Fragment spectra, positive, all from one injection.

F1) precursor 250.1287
m/z 84.081 (I=421) [C5H10N+ loss of C5H10O6] m/z 103.039 (I=202) [C4H7O3+ loss of C6H13NO3] m/z 130.086 (I=705) [C6H12NO2+ loss of C4H8O4] m/z 131.002 (I=323) m/z 149.012 (I=999) m/z 164.985 (I=307) m/z 167.023 (I=216) m/z 174.992 (I=643) m/z 186.113 (I=980) [C9H16NO3+ loss of CH2O2 + H2O] m/z 193.002 (I=439) m/z 204.123 (I=957) [C9H18NO4+ loss of CH2O2] m/z 214.108 (I=347) [C10H16NO4+ loss of 2 H2O] m/z 232.118 (I=758) [C10H18NO5+ loss of H2O] m/z 250.129 (I=226) [C10H20NO6+ precursor]
Annotation: Composition C10H20NO6+; not identified further. This ion alone may not settle the call. (p = 0.95). RT 0.4 min.

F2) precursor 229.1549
m/z 58.066 (I=15) [C3H8N+ loss of C8H13NO3] m/z 60.081 (I=30) [C3H10N+ loss of C8H11NO3] m/z 70.065 (I=67) [C4H8N+ loss of C7H13NO3] m/z 100.076 (I=31) [C5H10NO+ loss of C6H11NO2] m/z 114.055 (I=10) [C5H8NO2+ loss of C6H13NO] m/z 124.076 (I=16) [C7H10NO+ loss of C4H11NO2] m/z 142.086 (I=136) [C7H12NO2+ loss of C4H9NO] m/z 143.090 (I=8) m/z 154.982 (I=14) m/z 170.081 (I=14) [C8H12NO3+ loss of C3H9N] m/z 194.081 (I=13) m/z 199.008 (I=16) m/z 209.060 (I=35) m/z 229.155 (I=999) [C11H21N2O3+ precursor]
Annotation: [M]+ of C11H21N2O3; best candidate, uncertain: Tmap, CC(C(=O)N1CCCC1C(=O)[O-])[N+](C)(C)C. Likely class: Carboxylic acids and derivatives. (p = 0.68). RT 0.4 min.
Possible structures for C11H20N2O3 [M]+ (probability): Tmap, CC(C(=O)N1CCCC1C(=O)[O-])[N+](C)(C)C: 68% | other: 32%

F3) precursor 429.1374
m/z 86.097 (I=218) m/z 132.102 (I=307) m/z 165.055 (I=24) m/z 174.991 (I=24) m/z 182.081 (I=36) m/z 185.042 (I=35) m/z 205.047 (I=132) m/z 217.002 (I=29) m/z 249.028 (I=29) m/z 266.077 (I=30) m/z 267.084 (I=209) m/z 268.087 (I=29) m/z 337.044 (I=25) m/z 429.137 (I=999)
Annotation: Mass differences fit C6H10O5 to 267.084. Low-mass fragments fit 86.097 C5H12N+. Possible markers: 86.097 (leucine or isoleucine immonium). RT 0.4 min.

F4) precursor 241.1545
m/z 57.034 (I=21) [C3H5O+ loss of C9H16N2O2] m/z 58.066 (I=25) [C3H8N+ loss of C9H13NO3] m/z 73.029 (I=26) [C3H5O2+ loss of C9H16N2O] m/z 75.044 (I=26) [C3H7O2+ loss of C9H14N2O] m/z 84.081 (I=17) [C5H10N+ loss of C7H11NO3] m/z 89.060 (I=29) m/z 115.037 (I=42) m/z 150.054 (I=51) m/z 164.070 (I=76) [C9H10NO2+ loss of C3H11NO] m/z 178.086 (I=17) [C10H12NO2+ loss of C2H9NO] m/z 195.123 (I=32) m/z 196.097 (I=82) [C10H14NO3+ loss of C2H7N] m/z 224.091 (I=18) m/z 241.155 (I=999) [C12H21N2O3+ precursor]
Annotation: Composition C12H21N2O3+; not identified further. A better scan would help confirm this. (p = 0.97). RT 0.4 min.

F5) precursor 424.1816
m/z 85.029 (I=82) [C4H5O2+] m/z 86.097 (I=90) m/z 132.102 (I=89) m/z 149.060 (I=139) [C9H9O2+] m/z 155.071 (I=69) [C8H11O3+] m/z 167.071 (I=969) [C9H11O3+] m/z 168.074 (I=116) m/z 177.055 (I=671) [C10H9O3+] m/z 178.058 (I=51) m/z 209.081 (I=619) [C11H13O4+] m/z 210.084 (I=106) m/z 227.092 (I=999) [C11H15O5+ loss of C6H15NO6] m/z 228.095 (I=121) m/z 249.028 (I=128)
Annotation: Tentatively COc1cc(C(O)C(CO)OC2OC(CO)C(O)C(O)C2O)cc(OC)c1O or a related isomer (C17H26O11, [M+NH4]+). (p = 0.51). RT 0.4 min.
Possible structures for C17H26O11 [M+NH4]+ (probability): COc1cc(C(O)C(O)CO)cc(OC)c1OC1OC(CO)C(O)C(O)C1O: 15% | COc1cc(C(O)C(CO)OC2OC(CO)C(O)C(O)C2O)cc(OC)c1O: 13% | COc1cc(C(OC2OC(CO)C(O)C(O)C2O)C(O)CO)cc(OC)c1O: 12% | COc1cc(C(O)C(O)COC2OC(CO)C(O)C(O)C2O)cc(OC)c1O: 3% | other: 57%

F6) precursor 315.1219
m/z 89.060 (I=109) m/z 105.034 (I=163) [C7H5O+ benzoyl] m/z 135.065 (I=30) m/z 149.060 (I=999) [C9H9O2+ loss of C9H10O3] m/z 150.063 (I=102)
Annotation: [M+H]+ of C18H18O5, probably Diethylene glycol dibenzoate, O=C(OCCOCCOC(=O)c1ccccc1)c1ccccc1. (p = 0.82). RT 0.4 min.
Possible structures for C18H18O5 [M+H]+ (probability): Diethylene glycol dibenzoate, O=C(OCCOCCOC(=O)c1ccccc1)c1ccccc1: 82% | other: 18%

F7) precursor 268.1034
m/z 131.002 (I=53) m/z 136.062 (I=999) [C5H6N5+ loss of C5H8O4] m/z 137.046 (I=94) [C5H5N4O+ loss of C5H9NO3] m/z 137.066 (I=48) m/z 149.012 (I=104) m/z 177.007 (I=237) m/z 195.018 (I=39) m/z 268.102 (I=68) [C10H14N5O4+ precursor]
Annotation: [M+H]+ of C10H13N5O4; best candidate, uncertain: Adenosine, Nc1ncnc2c1ncn2C1OC(CO)C(O)C1O. Likely class: Purine nucleosides. (p = 0.66). RT 0.4 min.
Possible structures for C10H13N5O4 [M+H]+ (probability): Adenosine, Nc1ncnc2c1ncn2C1OC(CO)C(O)C1O: 66% | other: 34%

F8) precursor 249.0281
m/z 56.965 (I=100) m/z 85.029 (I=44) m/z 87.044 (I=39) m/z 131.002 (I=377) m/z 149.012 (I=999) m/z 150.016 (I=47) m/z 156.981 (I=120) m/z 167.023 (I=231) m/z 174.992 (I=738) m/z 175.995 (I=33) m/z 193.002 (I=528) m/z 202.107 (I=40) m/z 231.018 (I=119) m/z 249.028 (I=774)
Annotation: Likely metal adduct ion. (p = 0.68). RT 0.4 min.

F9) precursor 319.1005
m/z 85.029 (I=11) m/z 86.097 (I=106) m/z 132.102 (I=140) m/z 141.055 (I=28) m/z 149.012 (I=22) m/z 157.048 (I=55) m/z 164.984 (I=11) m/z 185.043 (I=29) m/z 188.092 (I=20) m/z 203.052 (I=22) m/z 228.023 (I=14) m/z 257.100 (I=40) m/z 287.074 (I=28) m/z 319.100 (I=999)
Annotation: Mass differences fit CH4O to 287.074, C6H10O5 to 157.048. Low-mass fragments fit 86.097 C5H12N+, 85.029 C4H5O2+. Possible markers: 86.097 (leucine or isoleucine immonium). RT 0.4 min.

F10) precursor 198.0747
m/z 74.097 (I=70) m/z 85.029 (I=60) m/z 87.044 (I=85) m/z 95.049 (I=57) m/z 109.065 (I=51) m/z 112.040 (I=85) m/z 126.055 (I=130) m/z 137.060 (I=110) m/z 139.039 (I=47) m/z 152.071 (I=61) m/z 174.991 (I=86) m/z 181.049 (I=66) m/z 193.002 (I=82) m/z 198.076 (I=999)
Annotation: Mass differences fit NH3 to 181.049. Low-mass fragments fit 112.040 C5H6NO2+, 87.044 C4H7O2+, 85.029 C4H5O2+, 74.097 C4H12N+. RT 0.4 min.

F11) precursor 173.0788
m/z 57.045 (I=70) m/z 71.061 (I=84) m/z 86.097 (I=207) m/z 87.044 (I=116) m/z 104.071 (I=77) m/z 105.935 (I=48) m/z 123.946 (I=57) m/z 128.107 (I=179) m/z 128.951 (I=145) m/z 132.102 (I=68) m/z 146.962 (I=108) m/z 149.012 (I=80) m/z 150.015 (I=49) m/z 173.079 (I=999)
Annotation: The ion at 87.044 would be the monomer if this is a proton-bound dimer. Low-mass fragments fit 104.071 C4H10NO2+, 71.061 C3H7N2+, 57.045 C2H5N2+. RT 0.4 min.

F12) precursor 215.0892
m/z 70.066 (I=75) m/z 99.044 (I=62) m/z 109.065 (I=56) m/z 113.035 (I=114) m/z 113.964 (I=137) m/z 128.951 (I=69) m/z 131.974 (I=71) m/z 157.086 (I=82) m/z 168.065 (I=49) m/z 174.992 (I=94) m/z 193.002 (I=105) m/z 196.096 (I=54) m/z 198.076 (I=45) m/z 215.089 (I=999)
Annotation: Low-mass fragments fit 70.066 C4H8N+. Possible markers: 70.066 (proline immonium). RT 0.4 min.

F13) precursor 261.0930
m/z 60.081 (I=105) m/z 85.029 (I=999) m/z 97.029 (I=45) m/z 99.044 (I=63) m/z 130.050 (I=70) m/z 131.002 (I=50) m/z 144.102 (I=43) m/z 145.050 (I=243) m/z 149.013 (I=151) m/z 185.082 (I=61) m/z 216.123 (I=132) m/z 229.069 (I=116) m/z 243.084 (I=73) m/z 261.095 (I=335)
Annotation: Low-mass fragments fit 85.029 C4H5O2+, 60.081 C3H10N+. Possible markers: 85.029 (the acylcarnitine marker). RT 0.4 min.

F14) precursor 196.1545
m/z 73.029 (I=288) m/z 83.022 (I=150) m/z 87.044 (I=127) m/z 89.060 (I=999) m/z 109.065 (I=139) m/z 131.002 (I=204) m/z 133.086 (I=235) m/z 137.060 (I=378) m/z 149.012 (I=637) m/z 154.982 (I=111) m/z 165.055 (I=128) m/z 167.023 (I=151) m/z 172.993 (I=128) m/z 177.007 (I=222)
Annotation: [M+NH4]+ of C8H18O4; best candidate, uncertain: 2-[2-(2-Ethoxyethoxy)ethoxy]ethanol, CCOCCOCCOCCO. RT 0.4 min.

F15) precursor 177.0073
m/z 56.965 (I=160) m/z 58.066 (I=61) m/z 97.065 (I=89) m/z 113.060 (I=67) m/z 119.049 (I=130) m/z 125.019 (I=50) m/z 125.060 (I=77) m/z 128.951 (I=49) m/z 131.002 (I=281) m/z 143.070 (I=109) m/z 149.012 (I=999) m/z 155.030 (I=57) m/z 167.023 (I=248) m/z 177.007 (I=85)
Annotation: Likely calcium adduct ion: CaC4H9O5+. (p = 0.87). RT 0.4 min.

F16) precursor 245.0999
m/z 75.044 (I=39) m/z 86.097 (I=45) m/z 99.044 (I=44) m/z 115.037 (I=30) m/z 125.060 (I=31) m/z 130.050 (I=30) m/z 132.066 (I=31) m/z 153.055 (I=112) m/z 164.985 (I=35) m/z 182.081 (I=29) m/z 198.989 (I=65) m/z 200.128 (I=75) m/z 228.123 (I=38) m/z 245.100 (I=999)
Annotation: Low-mass fragments fit 86.097 C5H12N+, 75.044 C3H7O2+. Possible markers: 86.097 (leucine or isoleucine immonium). RT 0.4 min.

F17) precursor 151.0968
m/z 84.015 (I=30) m/z 89.060 (I=999) [C4H9O2+ loss of C2H6O2] m/z 90.063 (I=53) m/z 105.034 (I=36) m/z 106.037 (I=91) m/z 107.070 (I=36) m/z 110.060 (I=89) m/z 122.019 (I=56) m/z 123.081 (I=32) m/z 128.019 (I=33) m/z 151.096 (I=39) [C6H15O4+ precursor]
Annotation: Likely formula C6H14O4 ([M+H]+, ion C6H15O4+). A better scan would help confirm this. (p = 0.84). RT 0.5 min.
Possible structures for C6H14O4 [M+H]+ (probability): Triethylene glycol, OCCOCCOCCO: 42% | 1-[2-(2-hydroxyethoxy)ethoxy]ethanol, CC(O)OCCOCCO: 3% | other: 55%

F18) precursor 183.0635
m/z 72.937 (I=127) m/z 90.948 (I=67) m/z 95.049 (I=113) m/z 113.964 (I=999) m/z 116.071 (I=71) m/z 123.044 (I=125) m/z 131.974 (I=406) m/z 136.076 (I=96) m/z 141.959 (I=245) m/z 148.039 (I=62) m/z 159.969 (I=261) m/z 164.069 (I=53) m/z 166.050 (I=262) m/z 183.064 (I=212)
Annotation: Composition C7H12NaO4+; not identified further. This ion alone may not settle the call. Much of the strong signal is not assigned to this ion. RT 0.5 min.

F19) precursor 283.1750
m/z 57.070 (I=38) m/z 69.070 (I=52) [C5H9+] m/z 73.029 (I=129) [C3H5O2+] m/z 83.086 (I=54) [C6H11+] m/z 85.029 (I=39) m/z 87.044 (I=91) [C4H7O2+ loss of C8H20O5] m/z 89.060 (I=999) [C4H9O2+ loss of C8H18O5] m/z 133.086 (I=463) [C6H13O3+ loss of C6H14O4] m/z 151.062 (I=281) m/z 152.057 (I=164) m/z 163.076 (I=38) m/z 177.113 (I=81) [C8H17O4+ loss of C4H10O3] m/z 239.149 (I=296) [C10H23O6+ loss of C2H4O] m/z 283.175 (I=67) [C12H27O7+ precursor]
Annotation: [M+H]+ of C12H26O7, probably Hexaethylene glycol, OCCOCCOCCOCCOCCOCCO. Likely class: Organooxygen compounds. (p = 0.75). RT 0.5 min.
Possible structures for C12H26O7 [M+H]+ (probability): Hexaethylene glycol, OCCOCCOCCOCCOCCOCCO: 75% | other: 25%

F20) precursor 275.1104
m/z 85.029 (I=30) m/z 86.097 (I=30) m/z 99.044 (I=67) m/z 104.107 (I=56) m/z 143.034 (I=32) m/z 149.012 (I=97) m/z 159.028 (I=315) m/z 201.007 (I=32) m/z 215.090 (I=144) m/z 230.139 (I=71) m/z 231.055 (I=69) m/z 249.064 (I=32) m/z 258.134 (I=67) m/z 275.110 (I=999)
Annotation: Tentative composition C10H20NaO7+. RT 0.5 min.

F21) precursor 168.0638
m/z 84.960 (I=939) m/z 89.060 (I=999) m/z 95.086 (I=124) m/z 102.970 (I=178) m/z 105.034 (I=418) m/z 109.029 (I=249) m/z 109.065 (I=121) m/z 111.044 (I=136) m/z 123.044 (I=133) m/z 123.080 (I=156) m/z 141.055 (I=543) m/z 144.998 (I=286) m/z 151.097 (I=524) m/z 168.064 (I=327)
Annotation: Low-mass fragments fit 89.060 C4H9O2+. Possible markers: 89.060 (polyethylene glycol unit). RT 0.5 min.

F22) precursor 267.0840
m/z 73.029 (I=501) [C3H5O2+ loss of C8H11NaO4] m/z 85.029 (I=88) [C4H5O2+ loss of C7H11NaO4] m/z 87.044 (I=73) [C4H7O2+ loss of C7H9NaO4] m/z 89.060 (I=465) [C4H9O2+ loss of C7H7NaO4] m/z 133.086 (I=227) [C6H13O3+ loss of C5H3NaO3] m/z 136.062 (I=241) m/z 147.044 (I=75) [C9H7O2+ loss of C2H9NaO4] m/z 152.057 (I=161) m/z 161.059 (I=71) [C10H9O2+ loss of CH7NaO4] m/z 177.054 (I=249) [C10H9O3+ loss of CH7NaO3] m/z 205.048 (I=71) [C9H10NaO4+ loss of C2H6O2] m/z 207.065 (I=80) [C11H11O4+ loss of H5NaO2] m/z 239.150 (I=68) m/z 267.084 (I=999) [C11H16NaO6+ precursor]
Annotation: Tentative composition C11H16NaO6+. A better scan would help confirm this. (p = 0.74). RT 0.5 min.

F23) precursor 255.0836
m/z 87.044 (I=489) [C4H7O2+ loss of C6H9NaO4] m/z 89.060 (I=312) [C4H9O2+ loss of C6H7NaO4] m/z 126.055 (I=144) m/z 133.086 (I=260) [C6H13O3+ loss of C4H3NaO3] m/z 160.076 (I=86) m/z 163.076 (I=86) [C10H11O2+ loss of H5NaO4] m/z 164.069 (I=107) m/z 165.055 (I=118) [C9H9O3+ loss of CH7NaO3] m/z 178.087 (I=127) m/z 195.063 (I=100) [C8H12NaO4+ loss of C2H4O2] m/z 195.113 (I=106) m/z 237.073 (I=113) [C10H14NaO5+ loss of H2O] m/z 239.149 (I=258) m/z 255.084 (I=999) [C10H16NaO6+ precursor]
Annotation: Likely formula C10H16O6 ([M+Na]+, ion C10H16NaO6+). A better scan would help confirm this. (p = 0.84). RT 0.5 min.

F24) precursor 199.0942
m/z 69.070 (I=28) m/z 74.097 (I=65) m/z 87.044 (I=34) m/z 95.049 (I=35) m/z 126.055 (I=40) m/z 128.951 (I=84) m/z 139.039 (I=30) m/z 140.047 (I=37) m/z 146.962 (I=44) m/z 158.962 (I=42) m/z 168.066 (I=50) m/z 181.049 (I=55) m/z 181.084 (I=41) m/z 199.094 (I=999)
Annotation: Tentative composition C8H16NaO4+. A better scan would help confirm this. RT 0.5 min.

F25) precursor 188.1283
m/z 73.053 (I=86) m/z 86.060 (I=119) [C4H8NO+ loss of C5H10O2] m/z 86.097 (I=104) [C5H12N+ loss of C4H6O3] m/z 95.049 (I=221) [C6H7O+ loss of C3H11NO2] m/z 109.065 (I=100) [C7H9O+ loss of C2H9NO2] m/z 110.097 (I=58) [C7H12N+ loss of C2H6O3] m/z 113.964 (I=79) m/z 125.060 (I=55) [C7H9O2+ loss of C2H9NO] m/z 142.123 (I=999) [C8H16NO+ loss of CH2O2] m/z 143.126 (I=102) m/z 153.091 (I=142) [C9H13O2+ loss of H2O + NH3] m/z 160.133 (I=57) [C8H18NO2+ loss of CO] m/z 164.985 (I=272) m/z 188.128 (I=110) [C9H18NO3+ precursor]
Annotation: Likely formula C9H17NO3 ([M+H]+, ion C9H18NO3+). Likely class: Carboxylic acids and derivatives. (p = 0.82). RT 0.5 min.

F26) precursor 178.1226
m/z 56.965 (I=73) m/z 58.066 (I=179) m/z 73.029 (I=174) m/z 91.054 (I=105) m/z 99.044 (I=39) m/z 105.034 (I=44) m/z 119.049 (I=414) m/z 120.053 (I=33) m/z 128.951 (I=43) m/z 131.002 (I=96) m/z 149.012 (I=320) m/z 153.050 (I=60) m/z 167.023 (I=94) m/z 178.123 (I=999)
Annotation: Tentatively trimethyl(phenacyl)azanium, C[N+](C)(C)CC(=O)c1ccccc1 or a related isomer (C11H16NO, [M]+). RT 0.5 min.

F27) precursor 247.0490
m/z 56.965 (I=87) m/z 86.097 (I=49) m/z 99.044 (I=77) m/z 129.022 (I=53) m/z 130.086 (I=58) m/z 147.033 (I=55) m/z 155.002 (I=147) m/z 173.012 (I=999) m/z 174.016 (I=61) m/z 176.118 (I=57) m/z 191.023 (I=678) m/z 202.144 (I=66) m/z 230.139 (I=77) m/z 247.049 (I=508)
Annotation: Likely metal adduct ion. (p = 0.51). RT 0.5 min.

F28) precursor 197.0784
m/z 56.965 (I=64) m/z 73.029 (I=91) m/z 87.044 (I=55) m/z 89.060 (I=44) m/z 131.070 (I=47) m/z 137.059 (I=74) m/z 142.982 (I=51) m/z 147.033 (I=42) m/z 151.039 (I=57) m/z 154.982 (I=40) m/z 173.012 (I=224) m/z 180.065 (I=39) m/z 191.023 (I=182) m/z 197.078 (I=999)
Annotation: Tentative composition C8H14NaO4+. A better scan would help confirm this. RT 0.5 min.

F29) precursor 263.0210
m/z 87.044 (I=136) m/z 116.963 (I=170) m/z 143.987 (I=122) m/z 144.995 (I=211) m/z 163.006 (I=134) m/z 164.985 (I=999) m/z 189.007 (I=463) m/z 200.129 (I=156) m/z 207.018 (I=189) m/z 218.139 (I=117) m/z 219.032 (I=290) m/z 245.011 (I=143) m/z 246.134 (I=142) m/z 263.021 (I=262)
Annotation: Ranked ion formulas (unconfirmed): C9H11O7S+ 0.37. Mass differences fit H2O to 245.011, CO2 to 219.032, C6H10O4 to 116.963. Low-mass fragments fit 87.044 C4H7O2+. RT 0.5 min.

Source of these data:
Sample origin: Homo sapiens
Mass spectrometer: Q Exactive
Method: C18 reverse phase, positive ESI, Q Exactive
Time: day 4
Material: feces
Extract: ethanol-water (9:1)
